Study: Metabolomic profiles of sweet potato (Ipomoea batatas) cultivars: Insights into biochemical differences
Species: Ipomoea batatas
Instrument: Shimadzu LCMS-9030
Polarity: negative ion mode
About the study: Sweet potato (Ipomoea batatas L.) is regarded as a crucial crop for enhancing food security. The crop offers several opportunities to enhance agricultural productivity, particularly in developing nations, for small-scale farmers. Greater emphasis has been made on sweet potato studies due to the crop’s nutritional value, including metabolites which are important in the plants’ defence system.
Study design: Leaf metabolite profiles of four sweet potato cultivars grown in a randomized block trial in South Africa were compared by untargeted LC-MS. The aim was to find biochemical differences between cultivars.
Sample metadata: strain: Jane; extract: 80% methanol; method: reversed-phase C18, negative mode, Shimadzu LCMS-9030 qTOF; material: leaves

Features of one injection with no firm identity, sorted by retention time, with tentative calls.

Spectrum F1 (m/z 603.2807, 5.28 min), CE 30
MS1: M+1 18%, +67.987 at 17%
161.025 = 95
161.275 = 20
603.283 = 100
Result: Ion formula probably C32H43O11-. Another ion of the same compound would help confirm this.
Annotated peaks: 603.283 precursor | 161.025 C9H5O3-

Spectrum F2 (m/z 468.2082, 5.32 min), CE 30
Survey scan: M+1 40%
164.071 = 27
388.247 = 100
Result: Ion formula probably C23H34NO7S-.
Annotated peaks: 388.247 C23H34NO4- (loss of SO3) | 164.071 C9H10NO2-

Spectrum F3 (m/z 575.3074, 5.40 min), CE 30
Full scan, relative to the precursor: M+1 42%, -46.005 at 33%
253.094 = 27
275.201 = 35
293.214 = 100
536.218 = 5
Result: Ion formula probably C28H47O12-. A better scan would help confirm this.

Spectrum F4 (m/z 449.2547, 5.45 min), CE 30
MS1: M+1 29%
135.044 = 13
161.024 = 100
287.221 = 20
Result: C25H37O7-; most likely C25H38O7 as [M-H]-. No structure assigned. Class: Fatty Acyls.
Annotated peaks: 161.024 C9H5O3- | 135.044 C8H7O2-

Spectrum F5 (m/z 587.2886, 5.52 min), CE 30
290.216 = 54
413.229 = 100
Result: Ion formula probably C32H43O10-. A better scan would help confirm this. Some main peaks are unassigned, so the spectrum may be mixed.

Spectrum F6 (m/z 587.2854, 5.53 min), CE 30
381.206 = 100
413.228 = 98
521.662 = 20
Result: Ion formula probably C32H43O10-. A better scan would help confirm this. Some main peaks are unassigned, so the spectrum may be mixed.

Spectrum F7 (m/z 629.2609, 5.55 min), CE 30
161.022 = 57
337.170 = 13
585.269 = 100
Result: Ion formula probably C34H37N4O8-.
Annotated peaks: 585.269 C33H37N4O6- (loss of CO2) | 337.170 C24H21N2-
Ranked candidates for C34H38N4O8 [M-H]-: Brassica napus non-fluorescent chlorophyll catabolite 3, C=CC1=C(C)C(Cc2[nH]c(C3c4[nH]c(Cc5[nH]c(C=O)c(C)c5CCO)c(C)c4C(=O)C3C(=O)O)c(CCC(=O)O)c2C)NC1=O, p=0.12 | Cittilin A, CCC(C)C1NC(=O)C(N)Cc2ccc(OC)c(c2)-c2cc3cc(c2O)Oc2ccc(cc2)CC(C(=O)O)NC(=O)C(C3)NC1=O, p=0.04 | something else, p=0.84

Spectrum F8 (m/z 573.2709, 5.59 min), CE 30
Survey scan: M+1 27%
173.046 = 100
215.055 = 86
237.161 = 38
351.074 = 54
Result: Ion formula probably C31H41O10-.
Annotated peaks: 215.055 C9H11O6- | 173.046 C7H9O5-

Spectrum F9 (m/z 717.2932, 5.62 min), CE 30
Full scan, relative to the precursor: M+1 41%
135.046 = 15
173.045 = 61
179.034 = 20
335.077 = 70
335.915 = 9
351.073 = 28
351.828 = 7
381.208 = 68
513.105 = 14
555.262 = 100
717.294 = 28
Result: Ranked ion formulas (unconfirmed): C41H41N4O8- (score 0.13, explains 90%).

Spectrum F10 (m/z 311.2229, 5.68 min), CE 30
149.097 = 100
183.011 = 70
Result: The ion is C18H31O4-.
Annotated peaks: 149.097 C10H13O- (loss of C8H18O3)

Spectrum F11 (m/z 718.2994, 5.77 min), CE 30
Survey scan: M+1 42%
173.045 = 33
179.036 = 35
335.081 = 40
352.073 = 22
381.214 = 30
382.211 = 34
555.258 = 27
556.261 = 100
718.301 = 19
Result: Ranked ion formulas (unconfirmed): C38H44N3O11- (score 0.13, explains 100%).

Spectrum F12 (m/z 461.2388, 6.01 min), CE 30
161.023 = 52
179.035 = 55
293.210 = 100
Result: Ion formula probably C22H37O10-. A better scan would help confirm this.
Annotated peaks: 179.035 C9H7O4- | 161.023 C9H5O3-

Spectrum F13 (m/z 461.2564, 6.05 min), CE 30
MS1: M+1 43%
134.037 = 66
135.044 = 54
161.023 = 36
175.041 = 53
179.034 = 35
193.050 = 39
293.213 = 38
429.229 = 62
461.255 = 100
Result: Ion formula probably C26H37O7-.
Annotated peaks: 461.255 precursor | 429.229 C25H33O6- (loss of CH4O) | 293.213 C18H29O3- (loss of C8H8O4) | 193.050 C10H9O4- | 175.041 C10H7O3- | 134.037 C8H6O2-•

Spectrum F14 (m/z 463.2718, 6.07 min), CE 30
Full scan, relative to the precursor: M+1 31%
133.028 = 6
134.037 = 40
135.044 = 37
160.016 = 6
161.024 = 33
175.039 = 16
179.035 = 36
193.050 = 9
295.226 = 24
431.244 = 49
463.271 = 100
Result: Ion formula probably C26H39O7-. A better scan would help confirm this.
Annotated peaks: 463.271 precursor | 431.244 C25H35O6- (loss of CH4O) | 295.226 C18H31O3- (loss of C8H8O4) | 193.050 C10H9O4- | 179.035 C9H7O4- | 175.039 C10H7O3- | 161.024 C9H5O3- | 135.044 C8H7O2- | 134.037 C8H6O2-•

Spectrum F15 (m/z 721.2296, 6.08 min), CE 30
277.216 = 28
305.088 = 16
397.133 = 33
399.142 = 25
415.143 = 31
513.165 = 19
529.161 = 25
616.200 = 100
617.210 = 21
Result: Ranked ion formulas (unconfirmed): C29H41N2O19- (score 0.19, explains 100%).

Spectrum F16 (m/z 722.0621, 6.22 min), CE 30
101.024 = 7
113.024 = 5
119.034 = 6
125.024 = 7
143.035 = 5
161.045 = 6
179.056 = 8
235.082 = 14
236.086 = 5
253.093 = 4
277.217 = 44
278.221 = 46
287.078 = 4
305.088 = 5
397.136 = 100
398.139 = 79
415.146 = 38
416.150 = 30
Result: Fragments with one fitting formula: 113.024 C5H5O3-, 101.024 C4H5O3-. The spectrum may be mixed.

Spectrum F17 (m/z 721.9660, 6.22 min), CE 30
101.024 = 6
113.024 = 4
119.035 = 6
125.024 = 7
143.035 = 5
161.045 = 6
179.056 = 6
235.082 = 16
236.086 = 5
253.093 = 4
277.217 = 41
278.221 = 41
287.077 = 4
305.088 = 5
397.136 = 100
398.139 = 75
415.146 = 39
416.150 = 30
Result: Likely multiply charged ion. Another ion of the same compound would help confirm this. The spectrum may be mixed.

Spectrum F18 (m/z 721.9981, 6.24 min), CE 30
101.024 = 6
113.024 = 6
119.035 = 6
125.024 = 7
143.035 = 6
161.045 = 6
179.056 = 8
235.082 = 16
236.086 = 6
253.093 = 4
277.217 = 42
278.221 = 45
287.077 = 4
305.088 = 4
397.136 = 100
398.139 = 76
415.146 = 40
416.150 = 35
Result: Fragments with one fitting formula: 113.024 C5H5O3-, 101.024 C4H5O3-. The spectrum may be mixed.

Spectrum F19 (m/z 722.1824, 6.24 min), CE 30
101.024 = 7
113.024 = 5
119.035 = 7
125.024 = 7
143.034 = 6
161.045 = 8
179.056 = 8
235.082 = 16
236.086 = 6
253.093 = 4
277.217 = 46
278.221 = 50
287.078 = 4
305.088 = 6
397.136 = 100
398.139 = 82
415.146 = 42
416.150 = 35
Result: Likely multiply charged ion. Another ion of the same compound would help confirm this. The spectrum may be mixed.

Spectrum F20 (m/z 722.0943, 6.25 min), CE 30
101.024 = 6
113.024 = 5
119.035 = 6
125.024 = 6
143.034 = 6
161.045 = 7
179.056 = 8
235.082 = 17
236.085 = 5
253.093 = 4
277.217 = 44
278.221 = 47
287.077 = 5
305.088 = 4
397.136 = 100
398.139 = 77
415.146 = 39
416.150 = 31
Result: Fragments with one fitting formula: 125.024 C6H5O3-, 101.024 C4H5O3-. The spectrum may be mixed.

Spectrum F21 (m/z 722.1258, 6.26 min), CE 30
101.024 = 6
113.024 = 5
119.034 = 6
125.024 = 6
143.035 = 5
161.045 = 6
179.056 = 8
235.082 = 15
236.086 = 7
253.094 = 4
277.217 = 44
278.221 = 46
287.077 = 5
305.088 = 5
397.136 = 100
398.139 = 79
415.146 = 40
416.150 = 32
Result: Likely multiply charged ion. Another ion of the same compound would help confirm this. The spectrum may be mixed.

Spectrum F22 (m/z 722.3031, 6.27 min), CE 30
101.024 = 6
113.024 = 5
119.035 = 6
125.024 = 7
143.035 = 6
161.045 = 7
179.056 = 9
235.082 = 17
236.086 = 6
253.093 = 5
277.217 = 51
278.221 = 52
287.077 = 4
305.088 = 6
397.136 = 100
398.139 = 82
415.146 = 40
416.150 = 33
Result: Fragments with one fitting formula: 113.024 C5H5O3-, 101.024 C4H5O3-. The spectrum may be mixed.

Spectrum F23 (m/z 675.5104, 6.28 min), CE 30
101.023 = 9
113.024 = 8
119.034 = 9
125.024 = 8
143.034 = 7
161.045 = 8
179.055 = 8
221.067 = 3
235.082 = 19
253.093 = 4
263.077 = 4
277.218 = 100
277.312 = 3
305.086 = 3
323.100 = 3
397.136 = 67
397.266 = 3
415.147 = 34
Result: Fragments with one fitting formula: 113.024 C5H5O3-, 101.023 C4H5O3-. The spectrum may be mixed.

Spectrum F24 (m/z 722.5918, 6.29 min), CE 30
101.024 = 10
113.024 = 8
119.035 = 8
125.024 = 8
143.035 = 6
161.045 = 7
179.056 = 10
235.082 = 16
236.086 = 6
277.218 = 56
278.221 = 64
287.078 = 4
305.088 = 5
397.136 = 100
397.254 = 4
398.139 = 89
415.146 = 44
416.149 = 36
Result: Fragments with one fitting formula: 113.024 C5H5O3-, 101.024 C4H5O3-. The spectrum may be mixed.

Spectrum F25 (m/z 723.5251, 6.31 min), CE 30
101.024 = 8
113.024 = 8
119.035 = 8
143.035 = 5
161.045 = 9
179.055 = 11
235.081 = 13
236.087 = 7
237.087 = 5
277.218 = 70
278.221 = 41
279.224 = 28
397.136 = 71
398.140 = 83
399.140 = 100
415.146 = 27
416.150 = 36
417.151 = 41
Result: Fragments with one fitting formula: 113.024 C5H5O3-, 101.024 C4H5O3-. The spectrum may be mixed.
